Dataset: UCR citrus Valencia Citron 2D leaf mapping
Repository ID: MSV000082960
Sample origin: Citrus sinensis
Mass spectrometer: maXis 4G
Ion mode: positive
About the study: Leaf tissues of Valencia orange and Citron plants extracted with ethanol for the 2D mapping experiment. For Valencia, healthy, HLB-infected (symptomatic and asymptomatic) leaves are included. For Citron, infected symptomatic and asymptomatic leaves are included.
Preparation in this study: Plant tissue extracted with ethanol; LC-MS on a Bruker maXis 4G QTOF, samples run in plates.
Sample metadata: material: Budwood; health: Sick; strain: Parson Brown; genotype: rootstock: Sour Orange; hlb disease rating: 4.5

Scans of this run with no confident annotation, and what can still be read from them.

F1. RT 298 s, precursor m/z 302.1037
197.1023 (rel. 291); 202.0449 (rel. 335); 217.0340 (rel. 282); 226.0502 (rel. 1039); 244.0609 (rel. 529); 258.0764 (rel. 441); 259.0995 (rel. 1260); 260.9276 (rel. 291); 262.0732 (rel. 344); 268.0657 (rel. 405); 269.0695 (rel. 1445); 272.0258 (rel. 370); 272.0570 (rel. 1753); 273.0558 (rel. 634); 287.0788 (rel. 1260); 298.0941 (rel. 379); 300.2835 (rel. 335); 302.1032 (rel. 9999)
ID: Best ion formula, uncertain: C16H16NO5+.

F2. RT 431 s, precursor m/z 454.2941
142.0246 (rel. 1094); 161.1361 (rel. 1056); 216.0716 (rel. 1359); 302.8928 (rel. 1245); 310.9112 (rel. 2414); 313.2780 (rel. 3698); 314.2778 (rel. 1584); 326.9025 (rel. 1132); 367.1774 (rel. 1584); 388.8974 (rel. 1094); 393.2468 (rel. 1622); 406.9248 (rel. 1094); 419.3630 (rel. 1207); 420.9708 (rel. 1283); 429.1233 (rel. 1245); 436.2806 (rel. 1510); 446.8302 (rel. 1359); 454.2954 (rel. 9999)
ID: The ion is C21H45NO7P+. A better scan would help confirm this. Much of the strong signal is not assigned to this ion.

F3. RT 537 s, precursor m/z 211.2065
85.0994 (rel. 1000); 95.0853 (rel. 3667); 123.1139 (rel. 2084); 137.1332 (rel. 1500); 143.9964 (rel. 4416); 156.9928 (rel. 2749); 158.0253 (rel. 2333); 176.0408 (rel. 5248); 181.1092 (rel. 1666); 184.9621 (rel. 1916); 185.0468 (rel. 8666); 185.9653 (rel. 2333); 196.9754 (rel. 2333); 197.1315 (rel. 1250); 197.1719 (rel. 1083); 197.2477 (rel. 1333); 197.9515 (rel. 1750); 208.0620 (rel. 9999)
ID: By mass alone: 137.1332 C10H17+, 95.0853 C7H11+.

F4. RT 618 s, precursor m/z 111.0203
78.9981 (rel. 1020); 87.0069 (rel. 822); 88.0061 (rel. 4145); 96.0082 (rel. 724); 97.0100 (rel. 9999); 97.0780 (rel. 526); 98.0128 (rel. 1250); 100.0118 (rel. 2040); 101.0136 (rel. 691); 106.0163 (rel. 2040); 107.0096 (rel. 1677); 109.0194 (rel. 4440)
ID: By mass alone: 96.0082 C4H2NO2+.

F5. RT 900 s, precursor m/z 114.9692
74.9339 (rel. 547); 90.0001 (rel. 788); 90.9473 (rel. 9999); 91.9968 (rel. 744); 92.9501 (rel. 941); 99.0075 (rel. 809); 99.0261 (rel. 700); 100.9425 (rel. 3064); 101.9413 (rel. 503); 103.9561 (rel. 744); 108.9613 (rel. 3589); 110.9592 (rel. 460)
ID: Reads as inorganic or metal-containing ion.
